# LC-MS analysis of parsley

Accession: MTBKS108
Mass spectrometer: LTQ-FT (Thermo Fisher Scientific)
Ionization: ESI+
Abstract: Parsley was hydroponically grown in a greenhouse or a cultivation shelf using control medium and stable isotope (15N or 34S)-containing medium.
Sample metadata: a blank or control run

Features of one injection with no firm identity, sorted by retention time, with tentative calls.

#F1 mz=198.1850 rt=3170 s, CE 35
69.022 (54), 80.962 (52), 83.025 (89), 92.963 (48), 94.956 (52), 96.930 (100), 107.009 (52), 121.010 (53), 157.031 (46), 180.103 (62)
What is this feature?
Best ion formula, uncertain: C12H24NO+. Some main peaks are unassigned, so the spectrum may be mixed.

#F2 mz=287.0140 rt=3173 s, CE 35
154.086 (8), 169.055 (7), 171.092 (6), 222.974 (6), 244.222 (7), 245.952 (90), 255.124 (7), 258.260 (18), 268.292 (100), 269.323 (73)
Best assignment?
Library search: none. Formula: undetermined.

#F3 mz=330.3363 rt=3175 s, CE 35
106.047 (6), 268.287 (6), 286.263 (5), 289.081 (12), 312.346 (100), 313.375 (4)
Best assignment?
Best ion formula, uncertain: C20H44NO2+. This scan alone may not settle the call. Some main peaks are unassigned, so the spectrum may be mixed.

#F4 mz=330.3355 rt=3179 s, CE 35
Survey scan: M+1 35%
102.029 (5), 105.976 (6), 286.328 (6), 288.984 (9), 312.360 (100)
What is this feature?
Best ion formula, uncertain: C20H44NO2+. This scan alone may not settle the call. Some main peaks are unassigned, so the spectrum may be mixed.

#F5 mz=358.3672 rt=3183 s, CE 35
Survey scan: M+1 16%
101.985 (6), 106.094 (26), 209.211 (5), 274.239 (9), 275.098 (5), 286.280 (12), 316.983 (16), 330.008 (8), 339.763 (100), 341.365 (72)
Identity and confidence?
Best ion formula, uncertain: C22H48NO2+. Some main peaks are unassigned, so the spectrum may be mixed.

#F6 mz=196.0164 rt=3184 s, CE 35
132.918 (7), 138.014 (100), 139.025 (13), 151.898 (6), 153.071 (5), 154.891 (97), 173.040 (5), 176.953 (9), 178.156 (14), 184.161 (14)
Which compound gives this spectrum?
Likely inorganic or metal-containing ion. This scan alone may not settle the call. The spectrum may be mixed.

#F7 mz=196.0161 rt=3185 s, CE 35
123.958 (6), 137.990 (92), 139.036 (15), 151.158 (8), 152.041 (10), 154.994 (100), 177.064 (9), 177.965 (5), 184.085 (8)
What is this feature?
Likely inorganic or metal-containing ion. This scan alone may not settle the call. The spectrum may be mixed.

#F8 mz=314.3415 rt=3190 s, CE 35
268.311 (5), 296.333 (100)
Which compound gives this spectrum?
Best ion formula, uncertain: C20H44NO+.

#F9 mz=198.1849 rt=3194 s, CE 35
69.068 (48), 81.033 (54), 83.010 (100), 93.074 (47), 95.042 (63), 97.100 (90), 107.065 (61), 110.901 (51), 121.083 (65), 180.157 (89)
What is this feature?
Best ion formula, uncertain: C12H24NO+. Some main peaks are unassigned, so the spectrum may be mixed. The spectrum may be mixed.

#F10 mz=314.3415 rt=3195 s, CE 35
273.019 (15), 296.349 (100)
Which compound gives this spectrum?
Best ion formula, uncertain: C20H44NO+. Some main peaks are unassigned, so the spectrum may be mixed.

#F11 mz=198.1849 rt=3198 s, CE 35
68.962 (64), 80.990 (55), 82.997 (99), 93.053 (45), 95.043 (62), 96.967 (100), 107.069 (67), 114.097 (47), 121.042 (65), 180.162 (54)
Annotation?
Best ion formula, uncertain: C12H24NO+. Some main peaks are unassigned, so the spectrum may be mixed.

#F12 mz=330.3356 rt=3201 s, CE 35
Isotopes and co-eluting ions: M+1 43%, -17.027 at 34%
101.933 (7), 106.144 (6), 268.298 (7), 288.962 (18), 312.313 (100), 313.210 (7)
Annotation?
Best ion formula, uncertain: C20H44NO2+. This scan alone may not settle the call. Some main peaks are unassigned, so the spectrum may be mixed.

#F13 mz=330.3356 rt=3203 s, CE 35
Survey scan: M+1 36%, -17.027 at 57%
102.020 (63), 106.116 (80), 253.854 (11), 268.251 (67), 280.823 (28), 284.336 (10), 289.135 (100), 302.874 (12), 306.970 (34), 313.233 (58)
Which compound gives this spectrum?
Best ion formula, uncertain: C20H44NO2+. This scan alone may not settle the call. Some main peaks are unassigned, so the spectrum may be mixed.

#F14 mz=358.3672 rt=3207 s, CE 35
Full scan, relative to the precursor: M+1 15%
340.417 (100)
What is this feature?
Best ion formula, uncertain: C22H48NO2+. Some main peaks are unassigned, so the spectrum may be mixed.

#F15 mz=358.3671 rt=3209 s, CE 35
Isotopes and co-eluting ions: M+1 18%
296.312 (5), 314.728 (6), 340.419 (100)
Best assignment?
Best ion formula, uncertain: C22H48NO2+. Some main peaks are unassigned, so the spectrum may be mixed.
